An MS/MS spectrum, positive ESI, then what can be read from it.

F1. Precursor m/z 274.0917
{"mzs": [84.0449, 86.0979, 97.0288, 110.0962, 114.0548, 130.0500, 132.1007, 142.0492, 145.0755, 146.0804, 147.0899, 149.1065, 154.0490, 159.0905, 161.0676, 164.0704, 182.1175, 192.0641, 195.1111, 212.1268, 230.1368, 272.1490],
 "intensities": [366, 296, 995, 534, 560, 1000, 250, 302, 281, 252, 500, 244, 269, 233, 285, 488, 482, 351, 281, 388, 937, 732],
 "assignment": ["C4H6NO+", "", "C5H5O2+", "C7H12N+", "C5H8NO2+", "C5H8NO3+", "", "C6H8NO3+", "", "C6H12NO3+", "", "", "C7H8NO3+", "", "", "C9H10NO2+", "", "C10H10NO3+", "", "", "", ""]}
Best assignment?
Tentative composition C11H16NO7+. Eluted at 0.4 min.

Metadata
Sample origin: Solanum tuberosum
MS platform: maXis
Study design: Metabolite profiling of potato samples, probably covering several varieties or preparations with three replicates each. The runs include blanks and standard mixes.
Preparation in this study: C18 reversed-phase UHPLC on a Bruker maXis Impact, positive polarity, LC-MS and LC-MS/MS.
Sample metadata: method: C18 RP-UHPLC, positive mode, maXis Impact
Dataset: Food potato 2018
Tags: Food, potato
